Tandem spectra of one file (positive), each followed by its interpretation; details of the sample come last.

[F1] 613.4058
81.070 5 C6H9+
84.081 14 C5H10N+
116.107 100 C6H14NO+
117.110 3
123.117 15 C9H15+
142.123 5 C8H16NO+
159.065 2
166.159 3
198.185 3
202.108 3
216.123 14 C10H18NO4+
298.201 10 C16H28NO4+
323.021 3
399.285 4
613.405 38 C32H57N2O9+ precursor
-> C32H57N2O9+; most likely C32H56N2O9 as [M+H]+. No structure assigned. (p = 0.78). tR 189 s.

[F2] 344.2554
69.070 3
72.081 38 C4H10N+
85.065 5 C5H9O+
86.096 100 C5H12N+
87.100 3
100.039 4
101.023 2
102.091 3
132.102 3
141.066 4
145.049 3
158.025 2
168.102 4 C9H14NO2+
169.106 4
183.065 6 C9H11O4+
185.165 73 C10H21N2O+
186.169 5
193.123 3
197.081 3
199.181 6 C11H23N2O+
204.124 5 C9H18NO4+
205.047 10
206.055 6
213.160 38 C11H21N2O2+
214.163 3
227.176 3
231.171 10 C11H23N2O3+
244.155 20 C12H22NO4+
245.186 2
281.103 4
285.020 4
299.113 14
303.084 22
304.088 3
313.118 4
-> [M+H]+ of C17H33N3O4; a weak lead is Val-Leu-Ile, CCC(C)C(NC(=O)C(CC(C)C)NC(=O)C(N)C(C)C)C(=O)O or something close to it. (p = 0.51). tR 189 s.
Chance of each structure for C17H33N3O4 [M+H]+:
  Val-Ile-Ile, CCC(C)C(NC(=O)C(NC(=O)C(N)C(C)C)C(C)CC)C(=O)O, p=0.06
  Val-Ile-Leu, CCC(C)C(NC(=O)C(N)C(C)C)C(=O)NC(CC(C)C)C(=O)O, p=0.04
  Val-Leu-Ile, CCC(C)C(NC(=O)C(CC(C)C)NC(=O)C(N)C(C)C)C(=O)O, p=0.03
  something else, p=0.87

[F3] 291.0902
55.055 15 C4H7+
67.054 17 C5H7+
69.070 10 C5H9+
79.054 6 C6H7+
81.034 11 C5H5O+
81.070 11 C6H9+
85.065 28 C5H9O+
93.070 30 C7H9+
95.086 12 C7H11+
97.028 7 C5H5O2+
107.086 15 C8H11+
109.101 8 C8H13+
117.070 7 C9H9+
121.065 26 C8H9O+
123.081 10 C8H11O+
127.039 12 C6H7O3+
135.081 36 C9H11O+
139.039 28 C7H7O3+
139.075 21 C8H11O2+
143.094 8
153.091 33 C9H13O2+
163.075 31 C10H11O2+
171.011 26 C7H7O3S+
173.027 6 C7H9O3S+
181.086 100 C10H13O3+
182.089 7
193.049 5 C10H9O4+ loss of C2H10O2S
197.081 6 C10H13O4+ loss of C2H6O2S
199.097 60 C10H15O4+ loss of C2H4O2S
213.058 19 C10H13O3S+ loss of C2H6O3
217.017 9 C8H9O5S+ loss of C4H10O
227.074 10 C11H15O3S+ loss of CH2O2 + H2O
231.069 7 C10H15O4S+ loss of C2H4O2
255.069 10 C12H15O4S+ loss of 2 H2O
273.080 37 C12H17O5S+ loss of H2O
291.086 17
-> C12H19O6S+; most likely C12H18O6S as [M+H]+. No structure assigned. (p = 0.84). tR 189 s.

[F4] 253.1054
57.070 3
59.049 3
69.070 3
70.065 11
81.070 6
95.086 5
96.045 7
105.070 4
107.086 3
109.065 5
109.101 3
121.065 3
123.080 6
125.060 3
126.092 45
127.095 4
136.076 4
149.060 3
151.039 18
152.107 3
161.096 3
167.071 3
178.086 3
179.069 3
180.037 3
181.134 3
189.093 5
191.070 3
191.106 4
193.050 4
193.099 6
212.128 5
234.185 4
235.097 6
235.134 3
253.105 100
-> Small ions: 136.076 C8H10NO+, 125.060 C7H9O2+, 123.080 C8H11O+, 121.065 C8H9O+, 109.101 C8H13+, 109.065 C7H9O+, 107.086 C8H11+, 105.070 C8H9+, 96.045 C5H6NO+, 95.086 C7H11+, 81.070 C6H9+, 70.065 C4H8N+, 69.070 C5H9+, 59.049 C3H7O+, 57.070 C4H9+. Often a marker: 70.065 (proline immonium); isomers are possible. Ranked ion formulas (unconfirmed): C7H18N4O4P+ (79% of fragment height). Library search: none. tR 190 s.

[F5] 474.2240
86.096 2 C5H12N+
121.029 5 C7H5O2+
139.087 1 C7H11N2O+
147.092 1 C9H11N2+
148.063 1
149.071 19 C8H9N2O+
160.099 1
173.071 5 C10H9N2O+
177.055 3 C10H9O3+
185.108 1 C12H13N2+
201.139 1
213.103 2 C13H13N2O+
223.095 2 C10H13N3O3+•
229.098 1 C13H13N2O2+
241.097 6 C14H13N2O2+
243.114 2 C14H15N2O2+
257.092 1 C14H13N2O3+
259.108 1 C14H15N2O3+
269.007 1
269.093 2 C15H13N2O3+
270.009 1
279.113 1 C17H15N2O2+
281.128 2 C17H17N2O2+
285.088 1 C15H13N2O4+
297.124 4 C17H17N2O3+
299.139 2 C17H19N2O3+
307.108 1
315.134 5 C17H19N2O4+
325.118 2 C18H17N2O4+
343.129 3 C18H19N2O5+
352.166 2 C20H22N3O3+
398.171 1 C21H24N3O5+ loss of C3H8O2
428.219 2 C23H30N3O5+ loss of CH2O2
456.214 4 C24H30N3O6+ loss of H2O
457.217 1
474.224 100 C24H32N3O7+ precursor
-> Tentative composition C24H32N3O7+. (p = 0.74). tR 192 s.

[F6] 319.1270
85.065 4 C5H9O+
86.060 18 C4H8NO+
86.097 9 C5H12N+
93.070 3 C7H9+
95.049 2 C6H7O+
118.032 11
120.048 4
121.065 2 C8H9O+
130.065 10 C9H8N+
132.081 14 C9H10N+
135.080 2 C9H11O+
139.039 2 C7H7O3+
144.081 21 C10H10N+
145.084 3
150.055 4 C8H8NO2+
159.092 53 C10H11N2+
160.095 9
163.074 3
170.060 10 C11H8NO+
181.086 5 C10H13O3+
188.032 11 C8H7NNaO3+
188.070 2 C11H10NO2+
199.097 3 C10H15O4+
206.043 34 C8H9NNaO4+
217.099 3
233.129 4 C13H17N2O2+ loss of CH3NaO3
242.089 5
259.058 14 C12H12NaO5+ loss of C2H8N2
272.081 10
273.122 5 C13H18N2NaO3+ loss of CH2O2
290.092 3
300.095 6
301.118 14
301.155 28
302.158 9
319.126 100 C14H20N2NaO5+ precursor
-> C14H20N2NaO5+; most likely C14H20N2O5 as [M+Na]+. No structure assigned. This scan alone may not settle the call. (p = 0.72). tR 194 s.

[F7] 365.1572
81.070 1 C6H9+
86.096 1
95.049 1 C6H7O+
95.086 1 C7H11+
97.028 1 C5H5O2+
107.086 1 C8H11+
120.081 1
121.028 1 C7H5O2+
123.044 1 C7H7O2+
137.060 1 C8H9O2+
139.073 1 C6H12NaO2+
151.073 2 C7H12NaO2+
173.027 1
173.129 2
177.055 1 C10H9O3+
179.070 1 C10H11O3+
197.081 1 C10H13O4+
218.082 1
303.087 1
329.212 1
335.147 10 C16H24NaO6+ loss of CH2O
336.151 1
347.147 2 C17H24NaO6+ loss of H2O
365.157 100 C17H26NaO7+ precursor
-> C17H26NaO7+; most likely C17H26O7 as [M+Na]+. No structure assigned. This scan alone may not settle the call. (p = 0.75). tR 195 s.

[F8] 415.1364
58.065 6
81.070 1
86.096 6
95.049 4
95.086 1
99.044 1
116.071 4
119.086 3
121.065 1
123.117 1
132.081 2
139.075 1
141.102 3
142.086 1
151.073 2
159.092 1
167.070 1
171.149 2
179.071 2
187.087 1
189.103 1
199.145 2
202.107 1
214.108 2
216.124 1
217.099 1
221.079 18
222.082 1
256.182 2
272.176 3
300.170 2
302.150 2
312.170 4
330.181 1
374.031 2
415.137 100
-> Small ions: 171.149 C9H19N2O+, 159.092 C10H11N2+, 142.086 C7H12NO2+, 141.102 C7H13N2O+, 132.081 C9H10N+, 123.117 C9H15+, 121.065 C8H9O+, 119.086 C9H11+, 116.071 C5H10NO2+, 99.044 C5H7O2+, 95.086 C7H11+, 95.049 C6H7O+, 86.096 C5H12N+, 81.070 C6H9+, 58.065 C3H8N+. Often a marker: 86.096 (leucine or isoleucine immonium); isomers are possible. Formula: undetermined. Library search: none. tR 195 s.

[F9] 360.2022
86.060 2
116.107 4
175.112 2
193.123 100 C12H17O2+
194.126 7
203.107 3
219.138 5 C14H19O2+
221.117 19
261.149 6 C16H21O3+ loss of CH9NO4
279.159 2
289.144 2
301.032 2
307.154 31 C17H23O5+ loss of 2 H2O + NH3
308.157 4
-> C17H30NO7+; most likely C17H26O7 as [M+NH4]+. No structure assigned. (p = 0.74). tR 195 s.

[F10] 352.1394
81.070 3
95.049 2
95.086 2
100.076 3
102.091 2
107.085 2
120.081 100
121.029 4 C7H5O2+
121.084 5
130.065 2
139.074 3
146.060 4
151.074 2
159.092 3
165.090 2
175.087 6
181.065 4
183.101 3
188.071 59 C11H10NO2+
189.074 5
193.098 3
205.098 39
206.101 3
209.060 6 C14H9O2+
213.091 3
241.086 25 C15H13O3+
242.089 3
273.112 7 C16H17O4+ loss of CH5NO3
299.092 15 C17H15O5+ loss of 2 H2O + NH3
317.103 23 C17H17O6+ loss of H2O + NH3
318.105 3
335.112 5 C17H19O7+ loss of NH3
-> Tentative composition C17H22NO7+. (p = 0.61). tR 196 s.

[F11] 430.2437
81.070 8 C6H9+
84.081 6 C5H10N+ tetrahydropyridinium (piperidine type)
99.044 4
102.091 7 C5H12NO+
115.039 10 C5H7O3+ from *C(=O)CCC(=O)OC
123.117 26 C9H15+
159.065 23 C7H11O4+ from *CCOC(=O)CCC(=O)OC
176.092 5 C7H14NO4+
216.123 100 C10H18NO4+
217.127 6
242.139 4 C12H20NO4+
430.243 30 C21H36NO8+ precursor
-> Likely COC(=O)CCC(=O)OCCN1C(C)(C)CC(OC(=O)CCC(=O)OC)CC1(C)C (C21H35NO8, [M+H]+). Likely class: Carboxylic acids and derivatives. (p = 0.78). tR 198 s.
Chance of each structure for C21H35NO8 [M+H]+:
  COC(=O)CCC(=O)OCCN1C(C)(C)CC(OC(=O)CCC(=O)OC)CC1(C)C, p=0.78
  something else, p=0.22

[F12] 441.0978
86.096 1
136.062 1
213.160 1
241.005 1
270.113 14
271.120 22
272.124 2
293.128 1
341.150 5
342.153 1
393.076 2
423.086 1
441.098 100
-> Ranked ion formulas (unconfirmed): C20H23Cl2N2O5+ (84% of fragment height). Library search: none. tR 202 s.

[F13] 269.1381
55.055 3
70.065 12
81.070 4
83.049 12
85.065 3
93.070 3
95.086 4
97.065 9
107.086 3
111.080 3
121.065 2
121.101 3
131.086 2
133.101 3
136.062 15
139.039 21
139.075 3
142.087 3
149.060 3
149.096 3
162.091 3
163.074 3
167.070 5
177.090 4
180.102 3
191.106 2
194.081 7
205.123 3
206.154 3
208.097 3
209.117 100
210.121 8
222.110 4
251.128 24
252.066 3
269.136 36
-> Losses from the precursor: H2O to 251.128, C2H4O2 to 209.117. Small ions: 139.039 C7H7O3+, 97.065 C6H9O+, 83.049 C5H7O+, 70.065 C4H8N+. Formula: undetermined. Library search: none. tR 202 s.

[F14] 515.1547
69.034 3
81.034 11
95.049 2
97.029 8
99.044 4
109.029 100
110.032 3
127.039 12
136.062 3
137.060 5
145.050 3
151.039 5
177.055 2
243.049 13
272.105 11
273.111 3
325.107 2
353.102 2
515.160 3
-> Small ions: 127.039 C6H7O3+, 109.029 C6H5O2+, 97.029 C5H5O2+, 81.034 C5H5O+. Formula: undetermined. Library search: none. tR 203 s.

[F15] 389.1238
69.034 10 C4H5O+
95.049 5 C6H7O+
131.049 5 C9H7O+
133.065 9 C9H9O+
145.065 9 C10H9O+
147.081 5 C10H11O+
169.065 7 C12H9O+
171.081 6 C12H11O+
175.076 100 C11H11O2+
176.082 11
185.060 6 C12H9O2+
185.096 5 C13H13O+
187.076 13 C12H11O2+
197.060 7 C13H9O2+
199.076 10 C13H11O2+
211.076 7 C14H11O2+
215.071 6 C13H11O3+
217.086 69 C13H13O3+
218.092 10
225.055 4 C14H9O3+
227.071 15 C14H11O3+
229.086 7 C14H13O3+
239.070 5 C15H11O3+
241.086 7 C15H13O3+
255.065 4 C15H11O4+
257.081 4 C15H13O4+
267.066 6 C16H11O4+
269.081 9 C16H13O4+
283.097 8 C17H15O4+
285.076 7 C16H13O5+
287.091 5 C16H15O5+
311.091 5 C18H15O5+ loss of C2H6O3
325.107 7 C19H17O5+ loss of CH2O2 + H2O
329.102 8 C18H17O6+ loss of C2H4O2
347.113 14 C18H19O7+ loss of C2H2O
371.112 5 C20H19O7+ loss of H2O
-> C20H21O8+; most likely C20H20O8 as [M+H]+. No structure assigned. (p = 0.81). tR 203 s.
Chance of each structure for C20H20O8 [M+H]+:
  Epoxyquinol B, CC1OC2C3=C(C(=O)C4OC4C3O)C1C1C(C)OC=C3C(O)C4OC4C(=O)C321, p=0.14
  something else, p=0.86

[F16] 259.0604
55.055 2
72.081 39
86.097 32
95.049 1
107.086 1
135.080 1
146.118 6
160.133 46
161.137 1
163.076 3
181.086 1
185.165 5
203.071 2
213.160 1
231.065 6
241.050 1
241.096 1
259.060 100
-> Losses from the precursor: CO to 231.065. Small ions: 72.081 C4H10N+, 55.055 C4H7+. Formula: undetermined. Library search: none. tR 204 s.

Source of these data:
Organism or sample type: Alternaria
Instrument: Q Exactive
Preparation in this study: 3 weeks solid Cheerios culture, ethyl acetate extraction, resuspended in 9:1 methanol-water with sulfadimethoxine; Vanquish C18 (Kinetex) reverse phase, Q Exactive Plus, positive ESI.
Material: fungal culture extract
Time: 3 weeks
Method: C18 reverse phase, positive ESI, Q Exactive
Extract: ethyl acetate
Study: Chemical and Genetic Fungal Diversity
